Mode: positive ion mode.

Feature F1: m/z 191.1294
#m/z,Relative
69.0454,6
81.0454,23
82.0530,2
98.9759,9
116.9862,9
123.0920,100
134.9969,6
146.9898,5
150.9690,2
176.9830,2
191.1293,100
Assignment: [M+H]+ of C10H14N4; best candidate, uncertain: 1-(4-imidazol-1-ylbutyl)imidazole, c1cn(CCCCn2ccnc2)cn1. Likely class: Azoles. (p = 0.65). Eluted at 61 s.
Candidates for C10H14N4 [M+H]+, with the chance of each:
1-(4-imidazol-1-ylbutyl)imidazole, c1cn(CCCCn2ccnc2)cn1 (0.65)
2-[4-(1H-imidazol-2-yl)butyl]-1H-imidazole, c1c[nH]c(CCCCc2ncc[nH]2)n1 (0.06)
none of these (0.29)
Assigned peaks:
69.0454 C3H5N2+
81.0454 C4H5N2+
123.0920 C7H11N2+
191.1293 precursor

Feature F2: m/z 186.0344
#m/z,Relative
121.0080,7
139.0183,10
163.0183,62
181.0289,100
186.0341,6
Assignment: Reads as metal adduct ion. (p = 0.63). Eluted at 61 s.

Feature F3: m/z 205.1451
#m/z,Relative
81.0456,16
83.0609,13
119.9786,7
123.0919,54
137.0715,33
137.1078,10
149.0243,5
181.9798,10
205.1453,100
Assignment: Formula: undetermined. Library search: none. Eluted at 40 s.

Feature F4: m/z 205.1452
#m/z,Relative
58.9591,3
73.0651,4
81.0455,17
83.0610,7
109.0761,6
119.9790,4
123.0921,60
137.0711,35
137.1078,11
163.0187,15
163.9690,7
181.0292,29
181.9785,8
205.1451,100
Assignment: Formula: undetermined. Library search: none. Eluted at 65 s.

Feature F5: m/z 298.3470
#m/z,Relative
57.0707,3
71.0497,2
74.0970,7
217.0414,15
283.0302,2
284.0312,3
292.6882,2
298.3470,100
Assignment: Composition C20H44N+; not identified further. Eluted at 24 s.

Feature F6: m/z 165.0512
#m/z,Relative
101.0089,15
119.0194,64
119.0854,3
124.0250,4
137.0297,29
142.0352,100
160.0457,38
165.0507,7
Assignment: Probably not a sample metabolite as such: magnesium adduct ion, MgC6H9N2O2+. (p = 0.76). Eluted at 59 s.

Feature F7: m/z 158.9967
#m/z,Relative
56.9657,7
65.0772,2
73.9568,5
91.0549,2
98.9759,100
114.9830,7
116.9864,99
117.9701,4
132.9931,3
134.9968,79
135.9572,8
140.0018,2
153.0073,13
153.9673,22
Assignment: Reads as inorganic or metal-containing ion. (p = 0.80). Eluted at 64 s.

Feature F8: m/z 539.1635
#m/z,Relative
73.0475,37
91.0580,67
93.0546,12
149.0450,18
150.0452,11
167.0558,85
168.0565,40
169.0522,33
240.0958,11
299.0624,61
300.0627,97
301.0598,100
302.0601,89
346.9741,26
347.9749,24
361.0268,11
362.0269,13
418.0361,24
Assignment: Formula: undetermined. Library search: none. Eluted at 51 s.

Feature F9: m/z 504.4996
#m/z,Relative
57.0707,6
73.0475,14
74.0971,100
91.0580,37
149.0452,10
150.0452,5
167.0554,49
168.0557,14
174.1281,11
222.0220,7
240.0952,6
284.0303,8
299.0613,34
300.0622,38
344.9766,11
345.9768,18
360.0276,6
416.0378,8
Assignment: Formula: undetermined. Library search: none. Eluted at 59 s.

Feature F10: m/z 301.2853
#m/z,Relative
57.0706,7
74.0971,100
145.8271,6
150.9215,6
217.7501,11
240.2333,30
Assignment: Best ion formula, uncertain: C17H37N2O2+. (p = 0.66). Eluted at 22 s.
Assigned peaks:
57.0706 C4H9+
74.0971 C4H12N+
240.2333 C15H30NO+

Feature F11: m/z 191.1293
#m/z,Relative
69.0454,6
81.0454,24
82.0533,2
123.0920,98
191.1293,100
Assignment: [M+H]+ of C10H14N4; best candidate, uncertain: 1-(4-imidazol-1-ylbutyl)imidazole, c1cn(CCCCn2ccnc2)cn1. Likely class: Azoles. (p = 0.67). Eluted at 27 s.
Candidates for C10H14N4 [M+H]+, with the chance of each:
1-(4-imidazol-1-ylbutyl)imidazole, c1cn(CCCCn2ccnc2)cn1 (0.67)
2-[4-(1H-imidazol-2-yl)butyl]-1H-imidazole, c1c[nH]c(CCCCc2ncc[nH]2)n1 (0.06)
none of these (0.27)
Assigned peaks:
69.0454 C3H5N2+
81.0454 C4H5N2+
123.0920 C7H11N2+
191.1293 precursor

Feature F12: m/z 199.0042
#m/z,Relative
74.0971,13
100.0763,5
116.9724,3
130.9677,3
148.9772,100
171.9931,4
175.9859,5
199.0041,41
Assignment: Reads as inorganic or metal-containing ion. (p = 0.80). Eluted at 40 s.

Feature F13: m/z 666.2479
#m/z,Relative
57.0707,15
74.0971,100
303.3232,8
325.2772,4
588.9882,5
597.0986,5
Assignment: Formula: undetermined. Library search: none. Eluted at 23 s.

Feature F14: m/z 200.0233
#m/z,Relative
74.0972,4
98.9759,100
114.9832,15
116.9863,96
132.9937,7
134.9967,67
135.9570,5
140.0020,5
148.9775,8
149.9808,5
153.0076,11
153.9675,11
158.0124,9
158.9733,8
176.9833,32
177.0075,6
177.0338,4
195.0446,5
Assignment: Reads as inorganic or metal-containing ion. (p = 0.80). Eluted at 61 s.

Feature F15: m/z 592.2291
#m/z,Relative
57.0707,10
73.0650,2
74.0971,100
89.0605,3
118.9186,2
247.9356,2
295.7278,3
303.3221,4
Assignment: Formula: undetermined. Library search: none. Eluted at 69 s.

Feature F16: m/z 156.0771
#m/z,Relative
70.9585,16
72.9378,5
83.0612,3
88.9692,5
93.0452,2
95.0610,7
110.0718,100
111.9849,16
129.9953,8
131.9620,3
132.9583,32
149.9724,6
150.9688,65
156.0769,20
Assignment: Mass differences fit CH2O2 to 110.0718. Formula: undetermined. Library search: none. Eluted at 20 s.

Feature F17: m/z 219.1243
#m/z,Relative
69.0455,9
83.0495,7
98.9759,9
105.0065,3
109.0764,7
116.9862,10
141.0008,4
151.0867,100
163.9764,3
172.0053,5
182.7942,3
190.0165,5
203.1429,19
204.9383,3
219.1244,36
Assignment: Formula candidates: C11H15N4O+ 0.27. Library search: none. Eluted at 63 s.

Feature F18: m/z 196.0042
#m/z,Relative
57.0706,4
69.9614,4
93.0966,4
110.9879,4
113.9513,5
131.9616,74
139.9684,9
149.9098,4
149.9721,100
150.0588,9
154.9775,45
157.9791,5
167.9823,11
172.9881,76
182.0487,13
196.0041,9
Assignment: Reads as inorganic or metal-containing ion. (p = 0.80). Eluted at 32 s.

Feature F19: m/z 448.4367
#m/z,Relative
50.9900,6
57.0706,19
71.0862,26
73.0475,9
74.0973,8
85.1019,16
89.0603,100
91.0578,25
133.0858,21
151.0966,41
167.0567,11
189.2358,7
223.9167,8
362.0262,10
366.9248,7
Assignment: Ion C26H58NO4+, likely [M+NH4]+ of C26H54O4; structure open. Likely class: Organooxygen compounds. (p = 0.86). Eluted at 58 s.
Candidates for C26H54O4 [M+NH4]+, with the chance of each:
2-[2-(2-icosoxyethoxy)ethoxy]ethanol, CCCCCCCCCCCCCCCCCCCCOCCOCCOCCO (0.49)
1-[2-[2-(2-decoxyethoxy)ethoxy]ethoxy]decane, CCCCCCCCCCOCCOCCOCCOCCCCCCCCCC (0.07)
CC(C)CCCC(C)CCOCCOCCOCCOCCC(C)CCCC(C)C (0.05)
CC(C)CCCC(C)CCCC(C)CCCC(C)CCOCCOCCOCCO (0.05)
none of these (0.34)
Assigned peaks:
57.0706 C4H9+
71.0862 C5H11+
85.1019 C6H13+
151.0966 C6H15O4+

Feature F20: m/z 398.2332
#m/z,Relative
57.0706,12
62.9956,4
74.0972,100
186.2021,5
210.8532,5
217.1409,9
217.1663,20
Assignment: Best ion formula, uncertain: C24H32NO4+. (p = 0.51). Eluted at 59 s.
Candidates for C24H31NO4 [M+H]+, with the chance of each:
CCCCC1OC(=O)c2cc(OCc3ccc(CN(CC)CC)c(O)c3)ccc21 (0.14)
CCCCC1OC(=O)c2cc(OCc3cccc(CN(CC)CC)c3O)ccc21 (0.03)
none of these (0.83)
Assigned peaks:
57.0706 C4H9+
74.0972 C4H12N+

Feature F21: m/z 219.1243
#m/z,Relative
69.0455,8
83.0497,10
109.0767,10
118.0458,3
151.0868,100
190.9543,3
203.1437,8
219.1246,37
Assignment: Best ion formula, uncertain: C11H15N4O+. (p = 0.55). Eluted at 29 s.
Assigned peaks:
69.0455 C3H5N2+
83.0497 C5H7O+
109.0767 C6H9N2+
151.0868 C8H11N2O+
219.1246 precursor

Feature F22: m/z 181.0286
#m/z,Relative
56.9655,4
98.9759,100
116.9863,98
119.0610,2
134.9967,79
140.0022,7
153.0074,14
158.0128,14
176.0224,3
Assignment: Probably not a sample metabolite as such: calcium adduct ion, CaC9H10Na+. (p = 0.95). Eluted at 28 s.

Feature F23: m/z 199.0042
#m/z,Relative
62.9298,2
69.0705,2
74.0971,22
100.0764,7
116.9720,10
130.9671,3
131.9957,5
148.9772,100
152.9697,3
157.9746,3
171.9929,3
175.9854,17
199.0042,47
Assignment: Reads as inorganic or metal-containing ion. (p = 0.80). Eluted at 62 s.

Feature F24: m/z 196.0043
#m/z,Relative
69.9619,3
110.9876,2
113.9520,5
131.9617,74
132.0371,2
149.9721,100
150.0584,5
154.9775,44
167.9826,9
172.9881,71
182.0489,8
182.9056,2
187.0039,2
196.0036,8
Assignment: Reads as inorganic or metal-containing ion. (p = 0.80). Eluted at 59 s.

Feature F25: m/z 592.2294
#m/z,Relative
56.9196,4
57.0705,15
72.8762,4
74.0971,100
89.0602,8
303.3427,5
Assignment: Formula: undetermined. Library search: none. Eluted at 21 s.

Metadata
Mass spectrometer: Q Exactive HF
Run type: blank
Data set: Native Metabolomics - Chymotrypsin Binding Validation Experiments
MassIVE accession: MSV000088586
